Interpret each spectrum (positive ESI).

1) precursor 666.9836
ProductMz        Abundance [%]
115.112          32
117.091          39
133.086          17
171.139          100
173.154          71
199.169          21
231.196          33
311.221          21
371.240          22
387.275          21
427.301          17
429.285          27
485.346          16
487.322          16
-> Fragments with one fitting formula: 171.139 C10H19O2+, 133.086 C6H13O3+. No formula scored well. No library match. tR 8.8 min.

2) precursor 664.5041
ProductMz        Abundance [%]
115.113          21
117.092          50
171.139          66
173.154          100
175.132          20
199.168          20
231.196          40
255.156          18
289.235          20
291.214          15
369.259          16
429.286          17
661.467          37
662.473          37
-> Fragments with one fitting formula: 173.154 C10H21O2+, 171.139 C10H19O2+, 117.092 C6H13O2+. No formula scored well. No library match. tR 8.8 min.

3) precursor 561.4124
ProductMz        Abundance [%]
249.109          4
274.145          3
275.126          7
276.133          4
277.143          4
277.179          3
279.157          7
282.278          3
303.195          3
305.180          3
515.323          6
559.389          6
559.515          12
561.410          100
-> Tentative composition C32H58NaO6+. This ion alone may not settle the call. tR 8.9 min.

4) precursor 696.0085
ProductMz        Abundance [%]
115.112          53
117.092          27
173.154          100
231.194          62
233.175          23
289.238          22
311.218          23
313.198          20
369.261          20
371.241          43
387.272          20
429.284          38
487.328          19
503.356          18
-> Fragments with one fitting formula: 173.154 C10H21O2+, 117.092 C6H13O2+, 115.112 C7H15O+. No formula scored well. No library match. tR 9.0 min.

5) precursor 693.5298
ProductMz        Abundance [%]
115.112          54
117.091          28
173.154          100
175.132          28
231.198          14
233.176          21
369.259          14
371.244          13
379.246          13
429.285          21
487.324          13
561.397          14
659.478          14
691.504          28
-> Fragments with one fitting formula: 173.154 C10H21O2+, 117.091 C6H13O2+. No formula scored well. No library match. tR 9.0 min.

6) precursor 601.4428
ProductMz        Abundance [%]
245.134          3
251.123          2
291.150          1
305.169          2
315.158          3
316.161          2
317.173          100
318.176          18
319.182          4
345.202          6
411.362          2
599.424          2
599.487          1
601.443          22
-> Tentative composition C37H61O6+. A better scan would help confirm this. (p = 0.76). tR 9.0 min.

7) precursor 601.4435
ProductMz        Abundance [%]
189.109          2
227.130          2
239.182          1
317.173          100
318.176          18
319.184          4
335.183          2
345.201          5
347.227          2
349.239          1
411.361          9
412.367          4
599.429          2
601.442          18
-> Tentative composition C37H61O6+. A better scan would help confirm this. tR 9.0 min.

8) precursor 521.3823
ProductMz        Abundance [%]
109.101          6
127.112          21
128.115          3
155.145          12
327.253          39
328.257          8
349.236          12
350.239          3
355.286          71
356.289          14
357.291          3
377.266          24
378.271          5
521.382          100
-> Fragments: 355.286 C21H39O4+, 327.253 C19H35O4+. Tentative composition C29H54NaO6+. tR 9.1 min.

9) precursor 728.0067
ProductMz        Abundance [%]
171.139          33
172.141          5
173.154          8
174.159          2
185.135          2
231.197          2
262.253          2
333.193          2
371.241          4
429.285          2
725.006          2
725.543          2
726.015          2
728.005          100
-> Fragments with one fitting formula: 173.154 C10H21O2+, 171.139 C10H19O2+. No formula scored well. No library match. tR 9.2 min.

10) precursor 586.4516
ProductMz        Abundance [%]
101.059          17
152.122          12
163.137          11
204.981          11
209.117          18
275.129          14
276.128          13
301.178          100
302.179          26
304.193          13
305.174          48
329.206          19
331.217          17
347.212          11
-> No formula scored well. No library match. tR 9.2 min.

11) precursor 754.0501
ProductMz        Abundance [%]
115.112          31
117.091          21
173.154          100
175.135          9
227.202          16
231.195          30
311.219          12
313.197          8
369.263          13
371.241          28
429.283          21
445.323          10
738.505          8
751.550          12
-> Fragments with one fitting formula: 173.154 C10H21O2+, 115.112 C7H15O+. No formula scored well. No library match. tR 9.3 min.

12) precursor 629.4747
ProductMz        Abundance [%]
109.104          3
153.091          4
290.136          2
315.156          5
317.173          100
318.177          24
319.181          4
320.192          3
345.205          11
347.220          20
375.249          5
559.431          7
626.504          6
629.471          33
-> Tentative composition C37H66NaO6+. This ion alone may not settle the call. (p = 0.66). tR 9.4 min.

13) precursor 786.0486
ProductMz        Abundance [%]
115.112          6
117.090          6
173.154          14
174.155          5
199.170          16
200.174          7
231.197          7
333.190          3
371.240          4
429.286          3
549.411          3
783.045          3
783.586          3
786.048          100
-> Fragments with one fitting formula: 173.154 C10H21O2+, 115.112 C7H15O+. No formula scored well. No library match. tR 9.5 min.

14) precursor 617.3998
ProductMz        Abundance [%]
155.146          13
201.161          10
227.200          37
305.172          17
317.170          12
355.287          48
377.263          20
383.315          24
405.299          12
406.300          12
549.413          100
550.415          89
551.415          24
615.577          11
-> No formula scored well. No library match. tR 9.5 min.

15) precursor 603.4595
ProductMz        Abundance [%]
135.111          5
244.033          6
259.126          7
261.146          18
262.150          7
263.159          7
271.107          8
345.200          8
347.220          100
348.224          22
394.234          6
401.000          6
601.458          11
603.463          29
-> Assigned ions: 347.220 C19H32NaO4+, 261.146 C14H22NaO3+. Tentative composition C35H64NaO6+. (p = 0.76). tR 9.5 min.

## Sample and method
Species: Homo sapiens
Acquired on: maXis
Sample metadata: treatment: immunosuppressant therapy after organ transplant; time: clinic visit; clinical group: transplant recipients, chronic illness; material: face skin swab; side: Right; method: reverse phase C18, ESI positive, maXis Impact HD; extract: methanol 100%
Title: ImmunosuppressantStudy Skin mzXML PUBLIC
